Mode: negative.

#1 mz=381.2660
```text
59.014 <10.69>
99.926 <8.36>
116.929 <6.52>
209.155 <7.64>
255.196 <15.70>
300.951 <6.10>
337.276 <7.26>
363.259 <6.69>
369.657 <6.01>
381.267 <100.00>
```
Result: Tentative composition C22H37O5-. The spectrum may be mixed. Observed at 2.6 min. Energy setting: 28.
Annotated peaks: 59.014 C2H3O2-; 209.155 C13H21O2-; 255.196 C15H27O3-; 337.276 C21H37O3- (CO2 lost); 381.267 C22H37O5- precursor

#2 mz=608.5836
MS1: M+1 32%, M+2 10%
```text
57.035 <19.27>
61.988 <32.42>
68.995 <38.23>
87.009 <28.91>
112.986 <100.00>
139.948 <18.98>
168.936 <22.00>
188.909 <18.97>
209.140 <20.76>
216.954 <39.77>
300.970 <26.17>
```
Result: Fragments with one fitting formula: 87.009 C3H3O3-, 57.035 C3H5O-. No confident formula. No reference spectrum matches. Observed at 4.0 min. Energy setting: 28.

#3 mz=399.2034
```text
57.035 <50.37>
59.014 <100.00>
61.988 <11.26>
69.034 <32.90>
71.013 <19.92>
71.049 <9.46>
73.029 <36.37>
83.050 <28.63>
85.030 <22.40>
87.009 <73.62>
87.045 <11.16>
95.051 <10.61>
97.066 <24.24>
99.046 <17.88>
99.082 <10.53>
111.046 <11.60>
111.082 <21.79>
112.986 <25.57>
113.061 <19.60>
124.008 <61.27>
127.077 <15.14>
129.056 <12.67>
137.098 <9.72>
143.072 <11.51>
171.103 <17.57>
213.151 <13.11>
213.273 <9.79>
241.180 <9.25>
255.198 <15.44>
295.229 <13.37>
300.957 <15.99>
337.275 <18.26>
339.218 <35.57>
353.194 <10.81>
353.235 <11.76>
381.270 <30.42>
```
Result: Fragments with one fitting formula: 171.103 C9H15O3-, 143.072 C7H11O3-, 137.098 C9H13O-, 129.056 C6H9O3-, 127.077 C7H11O2-, 113.061 C6H9O2-, 111.082 C7H11O-, 111.046 C6H7O2-, 99.082 C6H11O-, 99.046 C5H7O2-, 97.066 C6H9O-, 95.051 C6H7O-, 87.045 C4H7O2-, 87.009 C3H3O3-, 85.030 C4H5O2-, 83.050 C5H7O-, 59.014 C2H3O2-, 57.035 C3H5O-. No confident formula. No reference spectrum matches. The spectrum may be mixed. Observed at 2.0 min. Energy setting: 28.

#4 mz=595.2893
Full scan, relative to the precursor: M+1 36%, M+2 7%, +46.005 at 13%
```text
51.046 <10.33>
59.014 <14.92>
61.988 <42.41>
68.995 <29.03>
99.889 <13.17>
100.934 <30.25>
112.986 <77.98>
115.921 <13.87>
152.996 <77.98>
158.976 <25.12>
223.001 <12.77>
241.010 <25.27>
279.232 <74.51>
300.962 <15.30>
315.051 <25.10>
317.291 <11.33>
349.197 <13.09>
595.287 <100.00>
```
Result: The ion is C27H48O12P-. Observed at 3.5 min. Energy setting: 28.

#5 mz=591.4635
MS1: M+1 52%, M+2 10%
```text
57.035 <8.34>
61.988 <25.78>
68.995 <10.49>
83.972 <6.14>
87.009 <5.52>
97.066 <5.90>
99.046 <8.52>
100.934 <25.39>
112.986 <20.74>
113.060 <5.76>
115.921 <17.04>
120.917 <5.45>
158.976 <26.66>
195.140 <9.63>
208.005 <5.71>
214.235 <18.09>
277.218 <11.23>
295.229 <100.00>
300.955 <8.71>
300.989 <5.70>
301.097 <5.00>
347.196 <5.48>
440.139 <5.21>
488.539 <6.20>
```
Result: The ion is C36H63O6-. Some main peaks are unassigned, so the spectrum may be mixed. Observed at 3.8 min. Energy setting: 28.

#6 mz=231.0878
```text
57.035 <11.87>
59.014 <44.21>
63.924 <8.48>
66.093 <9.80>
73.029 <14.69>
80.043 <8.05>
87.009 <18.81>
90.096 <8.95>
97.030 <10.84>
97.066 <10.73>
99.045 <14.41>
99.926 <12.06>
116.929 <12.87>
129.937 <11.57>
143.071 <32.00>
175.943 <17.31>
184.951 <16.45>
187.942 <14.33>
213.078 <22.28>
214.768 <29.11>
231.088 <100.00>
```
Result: The ion is C10H15O6-. A better scan would help confirm this. The spectrum may be mixed. Observed at 3.3 min. Energy setting: 28.
Annotated peaks: 57.035 C3H5O-; 59.014 C2H3O2-; 73.029 C3H5O2-; 87.009 C3H3O3-; 97.030 C5H5O2-; 97.066 C6H9O-; 99.045 C5H7O2-; 143.071 C7H11O3- (C3H4O3 lost); 213.078 C10H13O5- (H2O lost); 231.088 C10H15O6- precursor

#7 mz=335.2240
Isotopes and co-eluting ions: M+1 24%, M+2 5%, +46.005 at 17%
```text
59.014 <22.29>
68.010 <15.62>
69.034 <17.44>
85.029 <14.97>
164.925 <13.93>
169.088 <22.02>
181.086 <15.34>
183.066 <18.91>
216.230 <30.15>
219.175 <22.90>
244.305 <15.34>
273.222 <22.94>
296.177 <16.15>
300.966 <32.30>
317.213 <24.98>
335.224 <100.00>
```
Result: C20H31O4-; most likely C20H32O4 as [M-H]-. No structure assigned. Observed at 3.3 min. Energy setting: 28.

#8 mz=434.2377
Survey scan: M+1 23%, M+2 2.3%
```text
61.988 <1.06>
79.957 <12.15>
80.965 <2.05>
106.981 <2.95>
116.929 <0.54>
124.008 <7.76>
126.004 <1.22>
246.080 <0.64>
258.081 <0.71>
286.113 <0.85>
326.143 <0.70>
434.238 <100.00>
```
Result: A weak lead: FA 22:6 amide of taurine, C24H37NO4S, [M-H]-. Observed at 3.8 min. Energy setting: 28.
Annotated peaks: 80.965 HO3S-; 106.981 C2H3O3S-; 124.008 C2H6NO3S-; 246.080 C10H16NO4S-; 258.081 C11H16NO4S-; 286.113 C13H20NO4S-; 326.143 C16H24NO4S-; 434.238 C24H36NO4S- precursor

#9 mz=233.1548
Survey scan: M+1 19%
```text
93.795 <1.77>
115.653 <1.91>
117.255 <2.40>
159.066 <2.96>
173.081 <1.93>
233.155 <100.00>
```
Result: The ion is C15H21O2-. A better scan would help confirm this. Observed at 4.0 min. Energy setting: 28.

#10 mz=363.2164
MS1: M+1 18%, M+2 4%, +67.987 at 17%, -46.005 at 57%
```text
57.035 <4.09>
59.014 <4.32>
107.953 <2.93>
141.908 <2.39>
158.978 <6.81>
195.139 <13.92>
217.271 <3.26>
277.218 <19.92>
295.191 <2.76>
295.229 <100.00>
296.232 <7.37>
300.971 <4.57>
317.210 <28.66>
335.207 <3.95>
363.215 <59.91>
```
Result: Tentative composition C19H32NaO5-. Another ion of the same compound would help confirm this. Observed at 3.8 min. Energy setting: 28.
Annotated peaks: 57.035 C3H5O-; 59.014 C2H3O2-; 195.139 C12H19O2-; 277.218 C18H29O2- (CH3NaO3 lost); 295.229 C18H31O3- (CHNaO2 lost); 317.210 C18H30NaO3- (CH2O2 lost); 363.215 C19H32NaO5- precursor

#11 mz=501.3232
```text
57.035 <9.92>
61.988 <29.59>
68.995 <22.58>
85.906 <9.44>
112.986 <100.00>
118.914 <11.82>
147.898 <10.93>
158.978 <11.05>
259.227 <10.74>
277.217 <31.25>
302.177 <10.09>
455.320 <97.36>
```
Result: Tentative composition C30H45O6-. Some main peaks are unassigned, so the spectrum may be mixed. The spectrum may be mixed. Observed at 3.4 min. Energy setting: 28.

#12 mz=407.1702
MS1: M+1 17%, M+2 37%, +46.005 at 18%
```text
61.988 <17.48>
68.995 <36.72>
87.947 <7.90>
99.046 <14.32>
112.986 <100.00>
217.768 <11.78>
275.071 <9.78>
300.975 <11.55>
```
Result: Tentative composition C19H26F3O6-. Another ion of the same compound would help confirm this. Observed at 2.3 min. Energy setting: 28.
Annotated peaks: 68.995 CF3-; 99.046 C5H7O2-; 112.986 C2F3O2-

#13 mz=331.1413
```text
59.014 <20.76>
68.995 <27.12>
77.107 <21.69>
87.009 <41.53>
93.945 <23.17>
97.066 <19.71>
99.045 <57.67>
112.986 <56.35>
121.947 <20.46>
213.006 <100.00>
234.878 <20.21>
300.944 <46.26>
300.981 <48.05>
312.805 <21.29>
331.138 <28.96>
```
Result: Fragments with one fitting formula: 99.045 C5H7O2-, 97.066 C6H9O-, 87.009 C3H3O3-, 59.014 C2H3O2-. No confident formula. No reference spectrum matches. The spectrum may be mixed. Observed at 2.9 min. Energy setting: 28.

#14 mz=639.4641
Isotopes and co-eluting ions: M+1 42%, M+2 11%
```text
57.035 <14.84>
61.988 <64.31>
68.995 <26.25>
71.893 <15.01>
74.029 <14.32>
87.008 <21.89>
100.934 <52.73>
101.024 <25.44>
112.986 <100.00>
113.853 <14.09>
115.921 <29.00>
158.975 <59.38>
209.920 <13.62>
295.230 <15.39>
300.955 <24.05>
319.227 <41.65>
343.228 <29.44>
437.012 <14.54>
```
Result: The ion is C40H63O6-. Another ion of the same compound would help confirm this. Some main peaks are unassigned, so the spectrum may be mixed. Observed at 3.9 min. Energy setting: 28.

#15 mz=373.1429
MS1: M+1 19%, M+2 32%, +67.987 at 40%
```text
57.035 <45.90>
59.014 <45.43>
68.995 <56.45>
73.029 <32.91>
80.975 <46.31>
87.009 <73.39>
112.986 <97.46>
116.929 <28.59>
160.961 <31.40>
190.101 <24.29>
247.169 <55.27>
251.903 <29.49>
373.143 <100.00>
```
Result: Fragments with one fitting formula: 87.009 C3H3O3-, 59.014 C2H3O2-, 57.035 C3H5O-. No confident formula. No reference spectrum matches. Observed at 2.7 min. Energy setting: 28.

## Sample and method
Organism or sample type: Mus musculus
MS platform: Thermo Q Exactive HF hybrid Orbitrap
Study design: Lipidomics of liver from wild-type and Cyp2c44 knockout mice on standard chow, testing whether loss of the epoxygenase changes hepatic lipid and fatty acid levels. Liver homogenates were analysed in positive and negative ionisation modes.
Run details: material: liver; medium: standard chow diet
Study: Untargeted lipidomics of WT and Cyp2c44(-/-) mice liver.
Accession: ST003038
